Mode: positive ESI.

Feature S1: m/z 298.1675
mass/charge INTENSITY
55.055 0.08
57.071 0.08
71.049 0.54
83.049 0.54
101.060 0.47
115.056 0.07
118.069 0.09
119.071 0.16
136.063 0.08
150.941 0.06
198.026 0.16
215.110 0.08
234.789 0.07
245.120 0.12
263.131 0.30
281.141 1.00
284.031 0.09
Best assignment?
Mass differences fit NH3 to 281.141, H2O + NH3 to 263.131. Small ions: 119.071 C5H11O3+, 83.049 C5H7O+, 71.049 C4H7O+. It comes off at 4.4 min. Energy setting: 40.

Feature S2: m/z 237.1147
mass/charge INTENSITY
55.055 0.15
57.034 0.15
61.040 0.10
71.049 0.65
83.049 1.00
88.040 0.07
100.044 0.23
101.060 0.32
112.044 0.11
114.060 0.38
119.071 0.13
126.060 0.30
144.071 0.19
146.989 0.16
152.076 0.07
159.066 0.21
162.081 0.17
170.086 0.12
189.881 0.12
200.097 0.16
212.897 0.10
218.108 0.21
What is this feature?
Small ions: 159.066 C7H11O4+, 101.060 C5H9O2+, 71.049 C4H7O+. It comes off at 4.5 min. Energy setting: 40.

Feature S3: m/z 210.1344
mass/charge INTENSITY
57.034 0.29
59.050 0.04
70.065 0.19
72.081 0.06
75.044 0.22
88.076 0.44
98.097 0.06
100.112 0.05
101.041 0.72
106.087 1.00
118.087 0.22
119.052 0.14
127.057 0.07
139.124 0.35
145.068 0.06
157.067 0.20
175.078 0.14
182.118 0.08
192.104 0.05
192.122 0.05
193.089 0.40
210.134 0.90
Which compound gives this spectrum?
Tentative composition C8H20NO5+. The call may need more than this one scan. Estimated probability 0.62. The spectrum may be mixed. It comes off at 4.5 min. Energy setting: 40.
Structure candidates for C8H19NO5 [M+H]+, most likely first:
bis-tris, OCCN(CCO)C(CO)(CO)CO, p=47%
other, p=53%

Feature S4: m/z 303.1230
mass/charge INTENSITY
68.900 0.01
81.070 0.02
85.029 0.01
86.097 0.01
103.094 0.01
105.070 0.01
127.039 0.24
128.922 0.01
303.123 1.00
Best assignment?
Small ions: 127.039 C6H7O3+, 85.029 C4H5O2+, 81.070 C6H9+. It comes off at 4.5 min. Energy setting: 40.

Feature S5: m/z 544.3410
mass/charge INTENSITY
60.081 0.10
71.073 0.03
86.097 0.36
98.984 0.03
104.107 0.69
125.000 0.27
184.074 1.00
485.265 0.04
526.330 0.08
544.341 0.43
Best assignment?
Tentatively the lipid LPC 20:4 (C28H50NO7P, [M+H]+). Estimated probability 0.62. It comes off at 4.5 min. Energy setting: 40.

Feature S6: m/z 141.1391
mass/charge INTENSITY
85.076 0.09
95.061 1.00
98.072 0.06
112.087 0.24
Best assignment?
Tentative composition C8H17N2+. Possibly formed in the source. Much of the strong signal is not assigned to this ion. The spectrum may be mixed. It comes off at 4.5 min. Energy setting: 40.

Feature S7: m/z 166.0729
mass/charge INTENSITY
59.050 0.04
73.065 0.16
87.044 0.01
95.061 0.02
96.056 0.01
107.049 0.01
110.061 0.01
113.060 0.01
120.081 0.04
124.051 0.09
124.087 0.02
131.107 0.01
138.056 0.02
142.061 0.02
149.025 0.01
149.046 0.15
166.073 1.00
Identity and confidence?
Mass differences fit NH3 to 149.046. C6H8N5O+; most likely C6H7N5O as [M+H]+. No structure assigned. The spectrum may be mixed. It comes off at 4.5 min. Energy setting: 40.

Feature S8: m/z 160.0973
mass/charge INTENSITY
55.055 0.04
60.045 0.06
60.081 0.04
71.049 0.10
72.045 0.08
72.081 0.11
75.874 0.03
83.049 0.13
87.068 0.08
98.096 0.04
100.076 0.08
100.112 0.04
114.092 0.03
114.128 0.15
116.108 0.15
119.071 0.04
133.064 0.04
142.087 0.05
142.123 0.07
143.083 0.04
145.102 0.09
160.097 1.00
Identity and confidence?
Mass differences fit H2O to 142.087, CO2 to 116.108, CH2O2 to 114.092, C2H4O2 to 100.076. C7H14NO3+; most likely C7H13NO3 as [M+H]+. No structure assigned. Estimated probability 0.82. It comes off at 4.5 min. Energy setting: 40.

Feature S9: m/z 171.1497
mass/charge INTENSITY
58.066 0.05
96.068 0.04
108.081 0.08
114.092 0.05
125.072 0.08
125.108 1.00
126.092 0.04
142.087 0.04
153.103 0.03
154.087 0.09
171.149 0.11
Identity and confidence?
Mass differences fit C2H6O to 125.108. C9H19N2O+; most likely C9H18N2O as [M+H]+. No structure assigned. Estimated probability 0.79. The spectrum may be mixed. It comes off at 4.5 min. Energy setting: 40.

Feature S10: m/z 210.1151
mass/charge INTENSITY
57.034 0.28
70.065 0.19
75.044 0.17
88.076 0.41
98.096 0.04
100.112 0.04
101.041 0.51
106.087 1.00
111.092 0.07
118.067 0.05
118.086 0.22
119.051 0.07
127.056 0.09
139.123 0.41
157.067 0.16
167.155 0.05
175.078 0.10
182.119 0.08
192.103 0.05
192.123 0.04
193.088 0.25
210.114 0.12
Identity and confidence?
Mass differences fit NH3 to 193.088. Tentative composition C11H16NO3+. Estimated probability 0.83. It comes off at 4.5 min. Energy setting: 40.

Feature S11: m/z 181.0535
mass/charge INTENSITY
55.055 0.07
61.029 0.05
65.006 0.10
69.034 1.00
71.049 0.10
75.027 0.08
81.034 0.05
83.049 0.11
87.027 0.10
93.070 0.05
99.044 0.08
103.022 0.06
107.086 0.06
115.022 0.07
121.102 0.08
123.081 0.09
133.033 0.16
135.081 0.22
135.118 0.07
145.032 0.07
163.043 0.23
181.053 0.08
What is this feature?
Mass differences fit H2O to 163.043. C6H13O4S+; most likely C6H12O4S as [M+H]+. No structure assigned. Estimated probability 0.82. It comes off at 4.5 min. Energy setting: 40.
Structure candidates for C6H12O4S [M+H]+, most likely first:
C[S+]([O-])C=CC(O)C(O)CO (in silico), p=7%
5-(hydroxymethyl)-3-methylsulfanyloxolane-2,4-diol, CSC1C(O)OC(CO)C1O, p=4%
2-(hydroxymethyl)-4-methylsulfanyloxolane-3,4-diol, CSC1(O)COC(CO)C1O, p=3%
other, p=86%

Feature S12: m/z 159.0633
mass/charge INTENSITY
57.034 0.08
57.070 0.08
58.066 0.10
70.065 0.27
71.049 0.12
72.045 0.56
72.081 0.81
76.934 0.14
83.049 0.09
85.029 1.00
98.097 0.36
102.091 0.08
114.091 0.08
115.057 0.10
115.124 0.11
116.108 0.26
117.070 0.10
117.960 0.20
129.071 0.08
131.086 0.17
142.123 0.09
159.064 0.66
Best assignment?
Small ions: 85.029 C4H5O2+, 83.049 C5H7O+, 57.070 C4H9+. It comes off at 4.5 min. Energy setting: 40.

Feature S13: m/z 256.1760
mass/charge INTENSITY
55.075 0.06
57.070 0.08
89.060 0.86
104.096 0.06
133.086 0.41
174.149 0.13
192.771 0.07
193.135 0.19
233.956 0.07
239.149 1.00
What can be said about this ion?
Mass differences fit NH3 to 239.149. [M+NH4]+ of C10H22O6; probably pentaethylene glycol, OCCOCCOCCOCCOCCO or a near isomer. Likely class: Organooxygen compounds. Estimated probability 0.72. It comes off at 4.5 min. Energy setting: 40.
Structure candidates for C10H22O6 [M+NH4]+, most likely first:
pentaethylene glycol, OCCOCCOCCOCCOCCO, p=44%
other, p=56%

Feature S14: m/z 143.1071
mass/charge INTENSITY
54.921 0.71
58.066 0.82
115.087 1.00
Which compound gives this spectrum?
C8H15O2+; most likely C8H14O2 as [M+H]+. No structure assigned. The spectrum may be mixed. It comes off at 4.5 min. Energy setting: 40.

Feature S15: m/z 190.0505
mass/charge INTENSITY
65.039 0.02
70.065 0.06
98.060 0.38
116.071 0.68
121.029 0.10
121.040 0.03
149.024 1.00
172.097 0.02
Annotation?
Tentative composition C10H8NO3+. Estimated probability 0.86. The spectrum may be mixed. It comes off at 4.5 min. Energy setting: 40.

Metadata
Acquired on: Thermo Q Exactive HF-X Orbitrap
Method: positive ion data-dependent MS/MS
Run type: pooled QC
Sample: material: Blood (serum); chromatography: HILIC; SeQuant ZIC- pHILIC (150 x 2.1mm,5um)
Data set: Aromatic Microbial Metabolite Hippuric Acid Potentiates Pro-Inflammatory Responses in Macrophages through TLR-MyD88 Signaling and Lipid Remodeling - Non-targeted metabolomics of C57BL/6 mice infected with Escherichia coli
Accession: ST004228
